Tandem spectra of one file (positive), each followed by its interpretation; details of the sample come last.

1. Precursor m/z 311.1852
111.0442:43[C6H7O2+] 153.0545:90[C8H9O3+] 181.0493:43[C9H9O4+] 181.1221:30 191.1064:48[C12H15O2+] 209.1170:999[C12H17O3+] 237.1118:771 255.1223:135 293.1743:58 311.1852:44[C17H27O5+ precursor]
What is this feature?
Ion C17H27O5+, likely [M+H]+ of C17H26O5; structure open. RT 552 s.

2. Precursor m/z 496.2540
123.0807:366[C8H11O+] 267.1386:418[C18H19O2+] 281.1539:423 309.1490:426 327.1259:404 327.1545:419 341.1382:348 341.1755:435 355.1542:466 369.1698:643[C22H25O5+] 373.1623:349 383.1844:356 387.1824:635[C22H27O6+] 401.1961:543[C23H29O6+] 415.1748:557 419.2152:482[C19H33NO9+•] 429.1902:749 447.2082:999
Annotation?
Composition C25H38NO9+; not identified further. RT 561 s.

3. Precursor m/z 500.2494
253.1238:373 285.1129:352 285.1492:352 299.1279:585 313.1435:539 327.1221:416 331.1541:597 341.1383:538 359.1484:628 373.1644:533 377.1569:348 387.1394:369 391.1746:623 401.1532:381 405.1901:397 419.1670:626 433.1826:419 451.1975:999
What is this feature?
Ion C24H38NO10+, likely [M+NH4]+ of C24H34O10; structure open. RT 571 s.

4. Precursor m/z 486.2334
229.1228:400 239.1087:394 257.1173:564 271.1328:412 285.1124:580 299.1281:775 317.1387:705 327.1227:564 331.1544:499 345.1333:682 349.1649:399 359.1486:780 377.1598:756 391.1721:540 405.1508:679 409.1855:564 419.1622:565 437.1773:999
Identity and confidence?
Ion C23H36NO10+, likely [M+NH4]+ of C23H32O10; structure open. RT 559 s.

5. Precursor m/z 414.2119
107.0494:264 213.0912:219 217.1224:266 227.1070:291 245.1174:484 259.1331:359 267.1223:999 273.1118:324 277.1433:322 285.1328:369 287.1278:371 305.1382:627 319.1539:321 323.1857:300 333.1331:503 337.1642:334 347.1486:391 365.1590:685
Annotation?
Ion C20H32NO8+, likely [M+NH4]+ of C20H28O8; structure open. RT 559 s.

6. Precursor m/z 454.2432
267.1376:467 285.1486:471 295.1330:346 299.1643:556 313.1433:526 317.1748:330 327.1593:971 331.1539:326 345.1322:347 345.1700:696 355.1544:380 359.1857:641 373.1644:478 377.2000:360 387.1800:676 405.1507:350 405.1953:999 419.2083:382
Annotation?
Ion C23H36NO8+, likely [M+NH4]+ of C23H32O8; structure open. RT 562 s.

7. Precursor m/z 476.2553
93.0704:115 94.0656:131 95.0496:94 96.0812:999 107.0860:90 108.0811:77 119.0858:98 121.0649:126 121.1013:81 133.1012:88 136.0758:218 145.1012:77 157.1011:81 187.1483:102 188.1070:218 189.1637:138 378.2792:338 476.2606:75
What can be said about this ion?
Mass differences fit H3PO4 to 378.2792. Low-mass fragments fit 145.1012 C11H13+, 136.0758 C8H10NO+, 133.1012 C10H13+, 121.1013 C9H13+, 121.0649 C8H9O+, 119.0858 C9H11+, 108.0811 C7H10N+, 107.0860 C8H11+, 96.0812 C6H10N+, 95.0496 C6H7O+, 94.0656 C6H8N+, 93.0704 C7H9+. Candidate ion formulas, none certain: C26H39NO5P+, score 0.19. RT 570 s.

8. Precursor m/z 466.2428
265.1246:289 279.1384:390 293.1538:291 297.1488:456 311.1644:497 325.1434:333 329.1756:330[C20H25O4+] 339.1595:716[C21H23O4+] 343.1913:343[C21H27O4+] 357.1701:650[C21H25O5+] 367.1540:349[C22H23O5+] 371.1855:704[C22H27O5+] 385.1642:346 389.1999:478 399.1801:621[C23H27O6+] 417.1945:999 431.2060:546 449.2202:466
Annotation?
Ion C24H36NO8+, likely [M+NH4]+ of C24H32O8; structure open. RT 564 s.

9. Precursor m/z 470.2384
241.1226:455[C16H17O2+] 245.1170:460[C15H17O3+] 255.1383:468[C17H19O2+] 269.1174:556 283.1331:658 301.1437:589 311.1280:474 315.1595:496 329.1384:745 343.1541:827[C20H23O5+] 357.1331:413[C20H21O6+] 361.1649:786[C20H25O6+] 371.1447:431 375.1803:473[C21H27O6+] 389.1598:624[C21H25O7+] 393.1927:447[C21H29O7+] 403.1700:643 421.1843:999
Which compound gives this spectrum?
Ion C23H36NO9+, likely [M+NH4]+ of C23H32O9; structure open. This scan alone may not settle the call. RT 570 s.

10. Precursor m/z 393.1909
171.1168:354[C13H15+] 213.1275:409[C15H17O+] 223.1129:354 227.1067:454[C15H15O2+] 227.1425:356 241.1224:618[C16H17O2+] 255.1377:713[C17H19O2+] 259.1323:386 273.1489:434[C17H21O3+] 283.1333:629[C18H19O3+] 287.1280:356[C17H19O4+] 301.1439:852[C18H21O4+] 315.1591:522[C19H23O4+] 329.1388:354[C19H21O5+] 333.1697:487[C19H25O5+] 343.1538:432[C20H23O5+] 361.1645:600[C20H25O6+] 393.1904:999[C21H29O7+ precursor]
Identity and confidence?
Ion C21H29O7+, likely [M+H]+ of C21H28O7; structure open. RT 570 s.

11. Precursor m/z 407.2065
157.1010:533[C12H13+] 199.1120:589[C14H15O+] 227.1067:819[C15H15O2+] 241.1227:666[C16H17O2+] 251.1436:596 255.1382:999[C17H19O2+] 269.1533:757 283.1331:609 287.1329:541 287.1609:563 297.1488:834[C19H21O3+] 311.1646:550[C20H23O3+] 315.1230:663 315.1593:962[C19H23O4+] 329.1751:855[C20H25O4+] 357.1700:625[C21H25O5+] 375.1829:816 407.2084:885[C22H31O7+ precursor]
What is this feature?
Ion C22H31O7+, likely [M+H]+ of C22H30O7; structure open. RT 559 s.

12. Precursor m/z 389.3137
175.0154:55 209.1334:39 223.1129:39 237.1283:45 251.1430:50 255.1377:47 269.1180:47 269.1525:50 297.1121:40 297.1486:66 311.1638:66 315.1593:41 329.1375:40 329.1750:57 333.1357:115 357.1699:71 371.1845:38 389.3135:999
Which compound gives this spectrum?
Composition C22H42N2NaO2+; not identified further. Another ion of the same compound would help confirm this. RT 572 s.

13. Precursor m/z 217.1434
79.0548:91[C6H7+] 81.0705:66[C6H9+] 83.0861:164[C6H11+] 93.0704:74[C7H9+] 97.1016:784[C7H13+] 107.0859:323[C8H11+] 111.0807:27 117.0702:23 125.0962:999[C8H13O+] 135.0805:227[C9H11O+] 143.1071:22 153.0909:189[C9H13O2+] 157.1015:42 157.1222:77[C9H17O2+ from *CCCCCCCC(=O)OC] 171.1015:45[C9H15O3+] 185.0961:77 185.1170:49[C10H17O3+] 203.1277:479[C10H19O4+]
Best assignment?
[M+H]+ of C11H20O4, probably Dimethyl azelate, COC(=O)CCCCCCCC(=O)OC. RT 554 s.
Ranked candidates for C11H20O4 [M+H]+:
Dimethyl azelate, COC(=O)CCCCCCCC(=O)OC (0.71)
10-Methoxy-10-oxodecanoic acid, COC(=O)CCCCCCCCC(=O)O (0.04)
none of these (0.25)

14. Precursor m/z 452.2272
237.1282:395[C17H17O+] 265.1226:400 283.1331:428 297.1483:510 311.1279:414 315.1591:372[C19H23O4+] 325.1435:608[C20H21O4+] 329.1752:424[C20H25O4+] 343.1541:806[C20H23O5+] 357.1698:676[C21H25O5+] 371.1487:530[C21H23O6+] 375.1809:658[C21H27O6+] 385.1597:439 385.2069:380 403.1722:999 403.2142:374 417.1799:401 417.2285:372
Identity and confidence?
Ion C23H34NO8+, likely [M+NH4]+ of C23H30O8; structure open. Likely class: Prenol lipids. RT 570 s.

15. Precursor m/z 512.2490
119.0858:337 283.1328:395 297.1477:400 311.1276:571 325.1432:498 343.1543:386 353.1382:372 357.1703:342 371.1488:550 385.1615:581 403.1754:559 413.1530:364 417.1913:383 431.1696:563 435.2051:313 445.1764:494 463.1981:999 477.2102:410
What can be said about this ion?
Ion C25H38NO10+, likely [M+NH4]+ of C25H34O10; structure open. RT 558 s.

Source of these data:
Source given for the study: environmental samples
Acquired on: Q Exactive
Preparation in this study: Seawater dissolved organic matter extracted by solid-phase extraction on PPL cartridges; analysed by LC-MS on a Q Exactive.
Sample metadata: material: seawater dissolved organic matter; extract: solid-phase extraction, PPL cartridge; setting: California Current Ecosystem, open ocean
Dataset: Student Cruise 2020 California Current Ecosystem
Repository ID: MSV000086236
